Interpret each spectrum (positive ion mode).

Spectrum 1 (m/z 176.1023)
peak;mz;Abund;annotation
1;176.103;143;C6H14N3O3+ (precursor)
2;134.082;87;C5H12NO3+
3;130.097;604;C5H12N3O+
4;116.071;80;C5H10NO2+
5;112.086;88;C5H10N3+
6;88.075;80;C4H10NO+
7;71.049;999;C4H7O+
8;70.065;303;C4H8N+
9;60.056;233;
10;55.054;85;C4H7+
Best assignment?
[M+H]+ of C6H13N3O3; best candidate, uncertain: 5-Guanidino-2-hydroxypentanoic acid, N=C(N)NCCCC(O)C(=O)O. Elutes at 19.3 min.
Possible structures for C6H13N3O3 [M+H]+ (probability): 61% 5-Guanidino-2-hydroxypentanoic acid, N=C(N)NCCCC(O)C(=O)O; 39% something else

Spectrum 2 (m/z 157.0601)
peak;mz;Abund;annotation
1;157.058;31;
2;111.055;999;C5H7N2O+
3;84.080;30;
4;83.060;316;C4H7N2+
5;82.053;260;
6;81.045;20;
7;55.041;48;
8;54.034;65;C3H4N+
Best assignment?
Likely O=C(O)C(O)Cc1c[nH]cn1 (C6H8N2O3, [M+H]+). Class: Azoles. Elutes at 19.3 min.
Possible structures for C6H8N2O3 [M+H]+ (probability): 81% O=C(O)C(O)Cc1c[nH]cn1; 19% something else

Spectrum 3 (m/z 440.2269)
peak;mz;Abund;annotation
1;440.226;314;C22H34NO8+ (precursor)
2;422.215;414;C22H32NO7+
3;365.811;66;
4;264.195;33;
5;213.132;40;
6;201.126;56;C14H17O+
7;159.080;36;
8;133.084;41;
9;58.065;999;C3H8N+
10;56.051;55;C3H6N+
What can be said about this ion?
Tentatively CN(C)CC(c1ccc(OC2OC(C(=O)O)C(O)C(O)C2O)cc1)C1(O)CCCCC1 or a related isomer (C22H33NO8, [M+H]+). Class: Organooxygen compounds. Elutes at 19.4 min.
Possible structures for C22H33NO8 [M+H]+ (probability): 39% CN(C)CC(c1ccc(OC2OC(C(=O)O)C(O)C(O)C2O)cc1)C1(O)CCCCC1; 61% something else

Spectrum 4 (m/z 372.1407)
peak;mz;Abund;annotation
1;372.142;243;C13H27NO9P+ (precursor)
2;354.134;50;C13H25NO8P+
3;189.074;48;
4;184.072;999;C5H15NO4P+
5;124.999;27;
6;104.107;864;C5H14NO+
7;86.096;64;C5H12N+
8;60.081;26;
Identity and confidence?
Ion C13H27NO9P+, likely [M+H]+ of C13H26NO9P; structure open. Class: Glycerophospholipids. Elutes at 19.5 min.

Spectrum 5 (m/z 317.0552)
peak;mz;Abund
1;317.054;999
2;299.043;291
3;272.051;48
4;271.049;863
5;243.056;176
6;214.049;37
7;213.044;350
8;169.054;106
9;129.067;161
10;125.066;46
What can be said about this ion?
Mass differences fit H2O to 299.043, CH2O2 to 271.049, C2H2O3 to 243.056. Formula candidates: C10H13N4O6S+ (score 0.50, explains 82%). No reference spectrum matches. Elutes at 19.6 min.

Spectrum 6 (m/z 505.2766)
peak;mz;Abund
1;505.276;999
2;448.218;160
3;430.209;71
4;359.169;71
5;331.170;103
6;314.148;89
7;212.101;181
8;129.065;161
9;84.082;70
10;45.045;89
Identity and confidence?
By mass alone: 84.082 C5H10N+. Possible markers: 84.082 (lysine or pipecolate immonium). Formula: undetermined. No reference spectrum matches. Elutes at 19.7 min.

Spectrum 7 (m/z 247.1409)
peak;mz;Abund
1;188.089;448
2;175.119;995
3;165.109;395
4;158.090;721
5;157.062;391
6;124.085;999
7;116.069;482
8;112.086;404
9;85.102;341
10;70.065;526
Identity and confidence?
By mass alone: 116.069 C5H10NO2+, 85.102 C6H13+, 70.065 C4H8N+. Possible markers: 70.065 (proline immonium). Formula: undetermined. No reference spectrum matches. Elutes at 19.7 min.

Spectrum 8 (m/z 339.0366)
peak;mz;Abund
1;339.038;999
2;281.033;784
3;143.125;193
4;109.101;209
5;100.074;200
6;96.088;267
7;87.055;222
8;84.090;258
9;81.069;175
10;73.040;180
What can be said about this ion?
By mass alone: 87.055 C3H7N2O+, 73.040 C2H5N2O+. Formula: undetermined. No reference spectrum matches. Elutes at 20.0 min.

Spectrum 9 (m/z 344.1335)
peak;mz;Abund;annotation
1;326.124;531;C15H20NO7+
2;308.112;999;C15H18NO6+
3;280.116;705;
4;194.081;258;C10H12NO3+
5;182.080;668;C9H12NO3+
6;165.053;280;C9H9O3+
7;148.074;240;
8;133.087;204;C6H13O3+
9;58.066;173;C3H8N+
10;45.045;376;
Identity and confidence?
Tentatively N-Fructosyl tyrosine, O=C(O)C(Cc1ccc(O)cc1)NCC1(O)OC(CO)C(O)C1O or a related isomer (C15H21NO8, [M+H]+). Class: Carboxylic acids and derivatives. Elutes at 20.1 min.
Possible structures for C15H21NO8 [M+H]+ (probability): 7% N-Fructosyl tyrosine, O=C(O)C(Cc1ccc(O)cc1)NCC1(O)OC(CO)C(O)C1O; 4% N-(1-deoxy-fructopyranos-1-yl)-tyrosine betaine, O=C(O)C(Cc1ccc(O)cc1)NCC1(O)OCC(O)C(O)C1O; 89% something else

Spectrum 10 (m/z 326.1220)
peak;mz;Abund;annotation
1;308.111;877;C15H18NO6+
2;280.116;999;C14H18NO5+
3;262.106;290;C14H16NO4+
4;165.053;548;C9H9O3+
5;148.075;349;C9H10NO+
6;147.041;251;
7;144.066;380;C6H10NO3+
8;136.075;508;C8H10NO+
9;127.039;397;C6H7O3+
10;97.028;431;C5H5O2+
Identity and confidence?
Tentatively N-Fructosyl tyrosine, O=C(O)C(Cc1ccc(O)cc1)NCC1(O)OC(CO)C(O)C1O or a related isomer (C15H21NO8, [M+H-H2O]+). Class: Carboxylic acids and derivatives. Elutes at 20.2 min.
Possible structures for C15H21NO8 [M+H-H2O]+ (probability): 12% N-Fructosyl tyrosine, O=C(O)C(Cc1ccc(O)cc1)NCC1(O)OC(CO)C(O)C1O; 12% N-(1-deoxy-fructopyranos-1-yl)-tyrosine betaine, O=C(O)C(Cc1ccc(O)cc1)NCC1(O)OCC(O)C(O)C1O; 8% O=C(O)C(Cc1ccc(O)cc1)NCC(=O)C(O)C(O)C(O)CO; 7% O=C(O)C(Cc1ccc(O)cc1)NC1(CO)OC(CO)C(O)C1O; 61% something else

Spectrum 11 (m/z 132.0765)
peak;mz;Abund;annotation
1;104.106;122;
2;103.954;137;
3;90.055;675;C3H8NO2+
4;62.930;915;
5;58.065;165;C3H8N+
6;44.050;999;C2H6N+
7;43.030;227;
What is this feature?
Tentatively Creatine, CN(CC(=O)O)C(=N)N or a related isomer (C4H9N3O2, [M+H]+). Class: Carboxylic acids and derivatives. Elutes at 20.5 min.
Possible structures for C4H9N3O2 [M+H]+ (probability): 42% Creatine, CN(CC(=O)O)C(=N)N; 58% something else

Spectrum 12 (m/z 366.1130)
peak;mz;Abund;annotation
1;366.114;999;C15H21NNaO8+ (precursor)
2;348.101;156;
3;322.127;291;C14H21NNaO6+
4;304.113;144;
5;246.073;745;C11H13NNaO4+
6;204.059;226;
7;202.064;125;
8;198.167;172;
9;143.032;214;C4H8NaO4+
10;142.036;155;C2H8NO6+
Annotation?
Best ion formula, uncertain: C15H21NNaO8+. Another ion of the same compound would help confirm this. Elutes at 20.5 min.

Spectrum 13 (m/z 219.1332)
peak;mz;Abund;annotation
1;219.129;54;
2;203.141;79;
3;157.095;57;
4;130.086;72;C6H12NO2+
5;129.100;134;
6;101.106;74;C5H13N2+
7;90.056;55;C3H8NO2+
8;84.081;999;C5H10N+
9;57.069;130;C4H9+
10;45.045;61;
Which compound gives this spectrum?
Ion C9H19N2O4+, likely [M+H]+ of C9H18N2O4; structure open. Class: Carboxylic acids and derivatives. Elutes at 20.5 min.

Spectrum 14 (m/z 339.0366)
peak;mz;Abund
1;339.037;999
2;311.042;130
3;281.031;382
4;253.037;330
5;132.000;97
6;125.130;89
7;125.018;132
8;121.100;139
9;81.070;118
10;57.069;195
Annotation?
Mass differences fit CO to 311.042, C3H2O3 to 253.037. By mass alone: 57.069 C4H9+. Formula: undetermined. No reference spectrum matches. Elutes at 20.7 min.

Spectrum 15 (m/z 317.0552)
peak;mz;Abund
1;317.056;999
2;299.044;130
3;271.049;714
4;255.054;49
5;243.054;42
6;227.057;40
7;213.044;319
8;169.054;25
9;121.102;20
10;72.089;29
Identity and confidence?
Mass differences fit H2O to 299.044, CH2O2 to 271.049. Formula candidates: C10H13N4O6S+ (score 0.45, explains 81%). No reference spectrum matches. Elutes at 20.7 min.

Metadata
Organism or sample type: Homo sapiens
MS platform: 6545 Q-TOF LC/MS
Title: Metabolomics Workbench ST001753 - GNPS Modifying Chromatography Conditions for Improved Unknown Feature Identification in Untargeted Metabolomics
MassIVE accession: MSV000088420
